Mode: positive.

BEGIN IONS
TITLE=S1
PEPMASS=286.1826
129.068 3
133.059 3
146.069 4
147.070 6
158.059 3 C10H8NO+ (loss of C8H16O)
159.070 3
162.058 3
167.070 4
170.091 3
172.074 10 C11H10NO+ (loss of C7H14O)
175.062 52
184.075 8 C12H10NO+ (loss of C6H14O)
186.054 62 C11H8NO2+ (loss of C7H16)
187.059 7
188.069 5 C11H10NO2+ (loss of C7H14)
198.092 7 C13H12NO+ (loss of C5H12O)
199.106 3
202.094 8
212.101 8
214.082 4
241.140 3
286.180 100 precursor
END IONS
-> Likely formula C18H23NO2 ([M+H]+, ion C18H24NO2+). (p = 0.73). tR 421 s.
Possible structures for C18H23NO2 [M+H]+ (probability): 1-hydroxy-2-(non-1-en-1-yl)quinolin-4-one, CCCCCCCC=Cc1cc(=O)c2ccccc2n1O 11%; other 89%

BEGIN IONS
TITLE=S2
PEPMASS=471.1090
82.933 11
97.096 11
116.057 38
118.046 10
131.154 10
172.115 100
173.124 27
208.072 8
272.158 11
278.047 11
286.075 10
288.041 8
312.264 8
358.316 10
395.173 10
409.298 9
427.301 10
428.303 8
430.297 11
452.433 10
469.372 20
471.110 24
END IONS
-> Tentative composition C26H16N4NaO4+. This ion alone may not settle the call. Some main peaks are unassigned, so the spectrum may be mixed. tR 430 s.

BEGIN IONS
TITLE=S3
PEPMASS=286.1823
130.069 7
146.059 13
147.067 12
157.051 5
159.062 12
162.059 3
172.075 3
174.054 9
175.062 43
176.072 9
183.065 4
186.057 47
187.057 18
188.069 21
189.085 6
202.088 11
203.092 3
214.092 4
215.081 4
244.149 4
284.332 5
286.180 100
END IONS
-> Likely calcium adduct ion: CaC15H29NNa+. (p = 0.79). tR 426 s.

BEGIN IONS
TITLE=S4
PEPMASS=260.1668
132.046 3 C8H6NO+ (loss of C8H16O)
133.051 4
134.061 3 C8H8NO+ (loss of C8H14O)
136.083 3
144.054 4
146.059 11 C9H8NO+ (loss of C7H14O)
147.068 10
157.011 4
160.076 3 C10H10NO+ (loss of C6H12O)
172.108 4
175.064 47
175.998 3
176.067 5
186.056 8
188.073 11 C11H10NO2+ (loss of C5H12)
202.085 2 C12H12NO2+ (loss of C4H10)
240.122 3
258.148 6
258.250 2
260.165 100 precursor
END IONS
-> Tentatively 2-heptyl-3-hydroxy-4(1H)-Quinolone, CCCCCCCc1nc2ccccc2c(O)c1O (C16H21NO2, [M+H]+). (p = 0.65). tR 430 s.
Possible structures for C16H21NO2 [M+H]+ (probability): 2-heptyl-3-hydroxy-4(1H)-Quinolone, CCCCCCCc1nc2ccccc2c(O)c1O 65%; other 35%

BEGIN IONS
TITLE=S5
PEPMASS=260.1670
93.056 5
147.068 11
159.063 11
162.053 4 C9H8NO2+ (loss of C7H14)
175.063 36
176.063 5
186.071 4
187.061 4
188.073 16
190.081 3
200.059 4
204.109 6
205.140 4
215.108 5 C14H15O2+ (loss of C2H7N)
260.164 100 precursor
END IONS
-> Tentatively 2-heptyl-3-hydroxy-4(1H)-Quinolone, CCCCCCCc1nc2ccccc2c(O)c1O (C16H21NO2, [M+H]+). (p = 0.67). tR 444 s.
Possible structures for C16H21NO2 [M+H]+ (probability): 2-heptyl-3-hydroxy-4(1H)-Quinolone, CCCCCCCc1nc2ccccc2c(O)c1O 67%; other 33%

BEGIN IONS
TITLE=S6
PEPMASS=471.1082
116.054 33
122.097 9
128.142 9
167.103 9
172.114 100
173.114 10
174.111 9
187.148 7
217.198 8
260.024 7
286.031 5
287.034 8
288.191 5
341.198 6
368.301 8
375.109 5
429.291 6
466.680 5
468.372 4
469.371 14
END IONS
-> Composition C26H16N4NaO4+; not identified further. This ion alone may not settle the call. tR 434 s.

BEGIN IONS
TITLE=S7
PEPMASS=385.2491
98.103 3
101.947 2
102.012 25
118.971 9
119.092 2
126.037 8 C6H8NS+
134.969 2
139.065 2
160.996 81
162.990 11
191.172 4
231.099 7 C10H19N2S2+ (loss of C9H18N2)
241.110 3
259.244 2
273.120 100 C11H21N4S2+ (loss of C8H16)
274.119 17
275.121 10
288.192 4
300.239 2
301.699 3
303.306 2
383.270 3
END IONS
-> Likely formula C19H36N4S2 ([M+H]+, ion C19H37N4S2+). (p = 0.70). tR 438 s.
Possible structures for C19H36N4S2 [M+H]+ (probability): 6-(dioctylamino)-1H-1,3,5-triazine-2,4-dithione, CCCCCCCCN(CCCCCCCC)c1nc(=S)[nH]c(=S)[nH]1 10%; 6-[bis(2-ethylhexyl)amino]-1H-1,3,5-triazine-2,4-dithione, CCCCC(CC)CN(CC(CC)CCCC)c1nc(=S)[nH]c(=S)[nH]1 6%; other 84%

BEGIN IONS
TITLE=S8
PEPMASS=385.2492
102.012 26
118.973 3
160.995 81
161.995 3
162.991 6
231.096 4
273.120 100 C11H21N4S2+ (loss of C8H16)
274.123 14
275.118 5
385.244 41 precursor
END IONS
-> Likely formula C19H36N4S2 ([M+H]+, ion C19H37N4S2+). (p = 0.71). tR 434 s.
Possible structures for C19H36N4S2 [M+H]+ (probability): 6-(dioctylamino)-1H-1,3,5-triazine-2,4-dithione, CCCCCCCCN(CCCCCCCC)c1nc(=S)[nH]c(=S)[nH]1 10%; 6-[bis(2-ethylhexyl)amino]-1H-1,3,5-triazine-2,4-dithione, CCCCC(CC)CN(CC(CC)CCCC)c1nc(=S)[nH]c(=S)[nH]1 6%; other 84%

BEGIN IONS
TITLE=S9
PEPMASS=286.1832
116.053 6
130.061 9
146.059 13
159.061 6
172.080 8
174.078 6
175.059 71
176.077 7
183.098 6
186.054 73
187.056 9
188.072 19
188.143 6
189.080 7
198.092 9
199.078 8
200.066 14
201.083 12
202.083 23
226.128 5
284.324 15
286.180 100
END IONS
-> Tentative composition C18H24NO2+. tR 444 s.

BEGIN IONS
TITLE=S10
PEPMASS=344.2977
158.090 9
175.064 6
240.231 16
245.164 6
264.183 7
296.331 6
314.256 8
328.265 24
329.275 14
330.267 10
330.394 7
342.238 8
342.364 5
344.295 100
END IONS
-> Tentative composition C23H38NO+. A better scan would help confirm this. tR 444 s.

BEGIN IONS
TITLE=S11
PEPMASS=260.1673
119.066 7
146.062 11
147.066 24
159.060 11
168.084 9
173.088 11
174.201 5
175.061 100
176.070 40 C10H10NO2+ (loss of C6H12)
176.933 7
184.083 10
186.055 28
187.061 9
188.068 19
189.068 19
190.087 14 C11H12NO2+ (loss of C5H10)
196.085 9
202.086 13 C12H12NO2+ (loss of C4H10)
244.128 8
258.147 19
END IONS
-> Likely formula C16H21NO2 ([M+H]+, ion C16H22NO2+). (p = 0.75). tR 434 s.
Possible structures for C16H21NO2 [M+H]+ (probability): 2-heptyl-3-hydroxy-4(1H)-Quinolone, CCCCCCCc1nc2ccccc2c(O)c1O 37%; other 63%

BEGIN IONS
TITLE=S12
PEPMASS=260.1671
93.063 3
130.061 4
134.060 4 C8H8NO+ (loss of C8H14O)
146.059 12 C9H8NO+ (loss of C7H14O)
147.067 8
148.076 8 C9H10NO+ (loss of C7H12O)
158.061 4 C10H8NO+ (loss of C6H14O)
159.070 7
162.050 11
172.075 3 C11H10NO+ (loss of C5H12O)
174.055 4 C10H8NO2+ (loss of C6H14)
175.063 40
176.061 5
184.075 3
186.047 4
188.074 3
189.073 10
190.081 4
201.080 3
214.129 4
258.155 9
260.164 100 precursor
END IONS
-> [M+H]+ of C16H21NO2; a weak lead is 2-heptyl-3-hydroxy-4(1H)-Quinolone, CCCCCCCc1nc2ccccc2c(O)c1O or something close to it. Class: Quinolines and derivatives. (p = 0.51). tR 442 s.
Possible structures for C16H21NO2 [M+H]+ (probability): 2-heptyl-3-hydroxy-4(1H)-Quinolone, CCCCCCCc1nc2ccccc2c(O)c1O 36%; other 64%

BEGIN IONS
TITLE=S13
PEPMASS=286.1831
133.051 5
146.062 8
147.069 17
152.051 5 C11H6N+ (loss of C7H18O2)
162.074 5
174.050 6
175.063 56
176.069 10
184.078 7 C12H10NO+ (loss of C6H14O)
185.117 4
186.055 84 C11H8NO2+ (loss of C7H16)
187.068 9
188.073 26 C11H10NO2+ (loss of C7H14)
189.074 8
200.072 14 C12H10NO2+ (loss of C6H14)
202.085 6 C12H12NO2+ (loss of C6H12)
214.082 6
217.989 5
223.987 5
271.181 5
284.202 8
286.180 100 precursor
END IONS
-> Tentative composition C18H24NO2+. (p = 0.58). tR 428 s.
Possible structures for C18H23NO2 [M+H]+ (probability): 1-hydroxy-2-(non-1-en-1-yl)quinolin-4-one, CCCCCCCC=Cc1cc(=O)c2ccccc2n1O 38%; other 62%

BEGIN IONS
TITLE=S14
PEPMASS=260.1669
125.002 5
145.052 7
145.998 4
146.061 16 C9H8NO+ (loss of C7H14O)
147.067 15
159.064 10
160.076 6 C10H10NO+ (loss of C6H12O)
162.050 4
172.067 5
174.058 6
175.063 35
176.078 14
185.105 5
186.062 4
188.071 22 C11H10NO2+ (loss of C5H12)
200.105 6 C13H14NO+ (loss of C3H8O)
202.085 6 C12H12NO2+ (loss of C4H10)
258.148 3
260.166 100 precursor
END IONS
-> Tentatively 2-heptyl-3-hydroxy-4(1H)-Quinolone, CCCCCCCc1nc2ccccc2c(O)c1O (C16H21NO2, [M+H]+). Class: Quinolines and derivatives. (p = 0.52). tR 421 s.
Possible structures for C16H21NO2 [M+H]+ (probability): 2-heptyl-3-hydroxy-4(1H)-Quinolone, CCCCCCCc1nc2ccccc2c(O)c1O 52%; other 48%

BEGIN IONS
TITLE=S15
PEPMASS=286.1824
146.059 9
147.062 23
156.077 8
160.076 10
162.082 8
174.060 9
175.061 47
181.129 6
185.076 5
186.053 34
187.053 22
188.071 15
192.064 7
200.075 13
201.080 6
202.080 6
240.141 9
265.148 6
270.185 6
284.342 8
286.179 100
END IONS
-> Tentative composition C18H24NO2+. A better scan would help confirm this. Some main peaks are unassigned, so the spectrum may be mixed. tR 446 s.

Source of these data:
Sample origin: Pseudomonas aeruginosa
Mass spectrometer: microTOF LC
Study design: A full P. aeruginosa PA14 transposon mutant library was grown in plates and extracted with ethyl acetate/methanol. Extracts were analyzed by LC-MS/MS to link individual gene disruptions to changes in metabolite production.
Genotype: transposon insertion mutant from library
Strain: PA14
Extract: ethyl acetate/methanol
Project: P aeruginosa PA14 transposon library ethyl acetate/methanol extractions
Tags: proteomics
Accession: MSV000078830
